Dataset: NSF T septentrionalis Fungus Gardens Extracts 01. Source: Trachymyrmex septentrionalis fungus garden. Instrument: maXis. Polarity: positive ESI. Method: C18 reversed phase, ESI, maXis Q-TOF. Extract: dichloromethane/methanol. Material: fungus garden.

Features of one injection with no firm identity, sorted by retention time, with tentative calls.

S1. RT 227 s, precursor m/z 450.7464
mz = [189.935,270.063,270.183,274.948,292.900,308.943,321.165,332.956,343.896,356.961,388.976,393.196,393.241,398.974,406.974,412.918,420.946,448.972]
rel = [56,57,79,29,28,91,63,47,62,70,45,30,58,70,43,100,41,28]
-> Reads as inorganic or metal-containing ion.

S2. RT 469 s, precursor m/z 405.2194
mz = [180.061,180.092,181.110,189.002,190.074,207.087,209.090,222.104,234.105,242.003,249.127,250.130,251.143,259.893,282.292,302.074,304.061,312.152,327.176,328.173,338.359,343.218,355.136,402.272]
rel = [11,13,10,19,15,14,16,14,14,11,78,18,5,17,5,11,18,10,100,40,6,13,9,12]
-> Best ion formula, uncertain: C30H29O+. This scan alone may not settle the call.

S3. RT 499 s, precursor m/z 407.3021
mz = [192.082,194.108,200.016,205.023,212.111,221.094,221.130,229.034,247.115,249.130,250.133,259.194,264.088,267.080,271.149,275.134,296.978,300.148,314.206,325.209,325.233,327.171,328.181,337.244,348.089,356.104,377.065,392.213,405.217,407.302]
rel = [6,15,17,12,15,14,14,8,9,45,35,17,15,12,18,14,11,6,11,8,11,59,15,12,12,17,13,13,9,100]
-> Best ion formula, uncertain: C25H40N2NaO+. This ion alone may not settle the call. Some main peaks are unassigned, so the spectrum may be mixed.

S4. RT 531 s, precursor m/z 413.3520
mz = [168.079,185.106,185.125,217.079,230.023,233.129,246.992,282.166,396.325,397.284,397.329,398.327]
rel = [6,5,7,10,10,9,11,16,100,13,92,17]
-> Likely formula C27H44N2O ([M+H]+, ion C27H45N2O+).

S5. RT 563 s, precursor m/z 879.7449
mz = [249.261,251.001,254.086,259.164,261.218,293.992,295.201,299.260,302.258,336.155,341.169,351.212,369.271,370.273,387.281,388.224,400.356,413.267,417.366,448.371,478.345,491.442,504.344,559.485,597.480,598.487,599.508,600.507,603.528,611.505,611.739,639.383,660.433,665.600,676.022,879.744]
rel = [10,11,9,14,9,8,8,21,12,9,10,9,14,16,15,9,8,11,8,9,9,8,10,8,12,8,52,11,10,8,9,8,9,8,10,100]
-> Best ion formula, uncertain: C57H99O6+.

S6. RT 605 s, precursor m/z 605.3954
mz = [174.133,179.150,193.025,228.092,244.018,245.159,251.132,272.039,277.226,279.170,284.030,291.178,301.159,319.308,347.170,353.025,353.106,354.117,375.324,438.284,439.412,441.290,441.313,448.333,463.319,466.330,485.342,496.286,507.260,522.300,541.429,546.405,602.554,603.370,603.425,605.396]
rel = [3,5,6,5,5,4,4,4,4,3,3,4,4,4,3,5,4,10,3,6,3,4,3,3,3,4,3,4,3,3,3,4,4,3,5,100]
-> Best ion formula, uncertain: C40H54NaO3+. This ion alone may not settle the call.

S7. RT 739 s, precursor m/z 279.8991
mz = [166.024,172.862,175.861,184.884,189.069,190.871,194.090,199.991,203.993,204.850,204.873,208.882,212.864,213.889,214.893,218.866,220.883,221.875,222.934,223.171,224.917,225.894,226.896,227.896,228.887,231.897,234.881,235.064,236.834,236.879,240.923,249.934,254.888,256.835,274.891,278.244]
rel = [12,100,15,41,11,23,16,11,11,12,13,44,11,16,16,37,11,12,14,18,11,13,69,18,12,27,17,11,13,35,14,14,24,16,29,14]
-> Reads as inorganic or metal-containing ion.
